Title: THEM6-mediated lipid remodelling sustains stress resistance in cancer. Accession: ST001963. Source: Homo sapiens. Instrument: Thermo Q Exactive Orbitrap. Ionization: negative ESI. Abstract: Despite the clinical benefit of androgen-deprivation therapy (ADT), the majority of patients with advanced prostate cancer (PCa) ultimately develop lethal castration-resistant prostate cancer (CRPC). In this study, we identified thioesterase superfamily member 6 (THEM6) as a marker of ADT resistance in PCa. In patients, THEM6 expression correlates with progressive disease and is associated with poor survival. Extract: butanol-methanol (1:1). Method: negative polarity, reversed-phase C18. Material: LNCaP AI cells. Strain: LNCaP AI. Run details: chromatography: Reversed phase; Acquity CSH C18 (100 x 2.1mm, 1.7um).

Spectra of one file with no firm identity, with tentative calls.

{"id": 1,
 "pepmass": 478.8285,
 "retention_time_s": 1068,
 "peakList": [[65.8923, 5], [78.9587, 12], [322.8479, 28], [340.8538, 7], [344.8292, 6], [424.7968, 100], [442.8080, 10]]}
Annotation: Reads as inorganic or metal-containing ion. Estimated probability 0.80.

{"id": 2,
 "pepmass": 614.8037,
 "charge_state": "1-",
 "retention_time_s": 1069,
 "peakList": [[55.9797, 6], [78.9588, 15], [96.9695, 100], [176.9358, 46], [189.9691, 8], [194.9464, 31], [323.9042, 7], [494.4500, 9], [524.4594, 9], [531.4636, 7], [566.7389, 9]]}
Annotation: Reads as inorganic or metal-containing ion. Estimated probability 0.80.

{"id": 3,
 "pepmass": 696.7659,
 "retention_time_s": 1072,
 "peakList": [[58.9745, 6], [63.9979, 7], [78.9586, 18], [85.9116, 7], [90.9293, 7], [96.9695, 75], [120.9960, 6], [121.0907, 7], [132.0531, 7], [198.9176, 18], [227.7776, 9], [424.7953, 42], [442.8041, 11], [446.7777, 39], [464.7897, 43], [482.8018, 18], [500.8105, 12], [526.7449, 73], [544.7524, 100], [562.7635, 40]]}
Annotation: Reads as inorganic or metal-containing ion. Estimated probability 0.80.

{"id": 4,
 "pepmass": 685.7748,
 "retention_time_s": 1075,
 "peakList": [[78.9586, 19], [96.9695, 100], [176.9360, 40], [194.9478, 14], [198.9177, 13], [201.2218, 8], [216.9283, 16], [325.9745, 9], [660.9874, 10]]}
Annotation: Reads as inorganic or metal-containing ion. Estimated probability 0.80.

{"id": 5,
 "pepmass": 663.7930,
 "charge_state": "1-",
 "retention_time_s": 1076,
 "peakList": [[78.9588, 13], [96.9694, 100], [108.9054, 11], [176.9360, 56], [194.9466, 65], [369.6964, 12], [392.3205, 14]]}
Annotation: Reads as inorganic or metal-containing ion. Estimated probability 0.80.

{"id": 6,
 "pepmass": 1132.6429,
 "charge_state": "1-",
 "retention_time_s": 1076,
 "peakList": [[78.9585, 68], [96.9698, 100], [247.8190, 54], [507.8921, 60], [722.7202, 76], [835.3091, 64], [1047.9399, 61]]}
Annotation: Tentatively CCCCCCCCCCCCCCCC(=O)NC(COC(=O)CCCCCCCCCCCCCCC)COP(=O)(O)OC1C(OC2OC(CO)C(O)C(O)C2O)C(O)C(O)C(O)C1OC1OC(CO)C(O)C(O)C1O or a related isomer (C53H100NO22P, [M-H]-). Estimated probability 0.53.
Structure candidates for C53H100NO22P [M-H]-, most likely first: CCCCCCCCCCCCCCCC(=O)NC(COC(=O)CCCCCCCCCCCCCCC)COP(=O)(O)OC1C(OC2OC(CO)C(O)C(O)C2O)C(O)C(O)C(O)C1OC1OC(CO)C(O)C(O)C1O: 53% | not listed: 47%
Peaks: 78.9585 = O3P- | 96.9698 = H2O4P-

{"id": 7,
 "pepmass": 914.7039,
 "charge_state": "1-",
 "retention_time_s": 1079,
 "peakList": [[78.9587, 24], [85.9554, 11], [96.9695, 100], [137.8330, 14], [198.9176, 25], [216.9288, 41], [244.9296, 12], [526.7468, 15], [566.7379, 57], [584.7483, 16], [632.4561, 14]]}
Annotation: Ion formula probably C55H97NO7P-. Much of the strong signal is not assigned to this ion.

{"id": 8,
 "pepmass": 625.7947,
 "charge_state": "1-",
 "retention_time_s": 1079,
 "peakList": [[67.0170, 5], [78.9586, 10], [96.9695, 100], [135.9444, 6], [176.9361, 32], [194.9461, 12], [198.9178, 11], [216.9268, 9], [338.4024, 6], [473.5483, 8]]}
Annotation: Reads as inorganic or metal-containing ion. Estimated probability 0.80.

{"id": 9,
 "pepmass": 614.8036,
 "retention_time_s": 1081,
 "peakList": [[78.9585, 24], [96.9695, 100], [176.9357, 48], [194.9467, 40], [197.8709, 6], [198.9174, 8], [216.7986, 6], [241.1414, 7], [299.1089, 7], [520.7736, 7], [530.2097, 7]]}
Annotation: Reads as inorganic or metal-containing ion. Estimated probability 0.80.

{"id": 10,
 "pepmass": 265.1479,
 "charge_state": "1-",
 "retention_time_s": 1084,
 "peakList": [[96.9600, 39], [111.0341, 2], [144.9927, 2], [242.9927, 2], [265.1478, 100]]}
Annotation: Ion formula probably C12H25O4S-. Class: Organic sulfuric acids and derivatives. Estimated probability 0.55.
Structure candidates for C12H26O4S [M-H]-, most likely first: Dodecyl sulfate, CCCCCCCCCCCCOS(=O)(=O)O: 30% | not listed: 70%
Peaks: 96.9600 = HO4S- | 265.1478 = precursor

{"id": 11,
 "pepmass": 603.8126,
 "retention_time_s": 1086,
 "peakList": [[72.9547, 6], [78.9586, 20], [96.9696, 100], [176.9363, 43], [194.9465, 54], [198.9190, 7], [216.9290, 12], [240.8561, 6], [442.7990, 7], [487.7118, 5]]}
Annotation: Reads as inorganic or metal-containing ion. Estimated probability 0.80.

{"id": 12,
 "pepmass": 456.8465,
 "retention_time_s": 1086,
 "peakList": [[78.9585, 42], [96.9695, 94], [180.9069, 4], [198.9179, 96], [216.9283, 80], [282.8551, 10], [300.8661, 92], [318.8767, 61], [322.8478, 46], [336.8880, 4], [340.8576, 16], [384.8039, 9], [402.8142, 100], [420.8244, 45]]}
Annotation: Reads as inorganic or metal-containing ion. Estimated probability 0.80.

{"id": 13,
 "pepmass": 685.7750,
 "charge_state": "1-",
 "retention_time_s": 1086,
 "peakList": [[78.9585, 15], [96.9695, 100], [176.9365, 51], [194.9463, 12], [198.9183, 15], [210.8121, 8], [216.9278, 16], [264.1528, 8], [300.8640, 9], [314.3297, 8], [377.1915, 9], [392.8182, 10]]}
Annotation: Reads as inorganic or metal-containing ion. Estimated probability 0.80.

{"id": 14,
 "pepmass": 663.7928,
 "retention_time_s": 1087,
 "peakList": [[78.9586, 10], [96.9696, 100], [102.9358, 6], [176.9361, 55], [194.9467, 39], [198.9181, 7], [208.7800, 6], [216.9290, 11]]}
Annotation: Reads as inorganic or metal-containing ion. Estimated probability 0.80.

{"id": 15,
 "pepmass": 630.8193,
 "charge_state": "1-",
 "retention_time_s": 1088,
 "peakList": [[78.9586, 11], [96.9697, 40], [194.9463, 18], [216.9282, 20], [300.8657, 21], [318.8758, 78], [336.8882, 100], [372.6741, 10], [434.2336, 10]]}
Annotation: Reads as inorganic or metal-containing ion. Estimated probability 0.80.

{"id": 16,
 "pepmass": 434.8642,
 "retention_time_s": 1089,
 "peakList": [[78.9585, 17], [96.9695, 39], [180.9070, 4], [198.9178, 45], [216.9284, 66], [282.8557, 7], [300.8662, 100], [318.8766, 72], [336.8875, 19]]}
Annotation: Reads as inorganic or metal-containing ion. Estimated probability 0.80.

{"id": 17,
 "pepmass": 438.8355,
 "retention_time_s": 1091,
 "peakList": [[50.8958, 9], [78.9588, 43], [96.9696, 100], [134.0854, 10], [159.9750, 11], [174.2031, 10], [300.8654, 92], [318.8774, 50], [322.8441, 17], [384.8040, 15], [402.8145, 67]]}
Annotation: Reads as inorganic or metal-containing ion. Estimated probability 0.80.

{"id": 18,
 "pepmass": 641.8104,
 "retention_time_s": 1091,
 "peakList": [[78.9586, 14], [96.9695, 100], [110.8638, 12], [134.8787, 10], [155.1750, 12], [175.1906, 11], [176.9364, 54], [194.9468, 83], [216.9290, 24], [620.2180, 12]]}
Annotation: Reads as inorganic or metal-containing ion. Estimated probability 0.80.

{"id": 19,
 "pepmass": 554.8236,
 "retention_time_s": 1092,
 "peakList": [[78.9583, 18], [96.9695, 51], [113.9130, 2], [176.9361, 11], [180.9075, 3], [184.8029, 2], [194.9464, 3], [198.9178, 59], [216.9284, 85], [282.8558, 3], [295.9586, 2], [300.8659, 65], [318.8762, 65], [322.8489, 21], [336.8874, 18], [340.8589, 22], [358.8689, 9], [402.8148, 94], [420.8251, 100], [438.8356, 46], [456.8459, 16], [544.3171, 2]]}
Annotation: Reads as inorganic or metal-containing ion. Estimated probability 0.80.
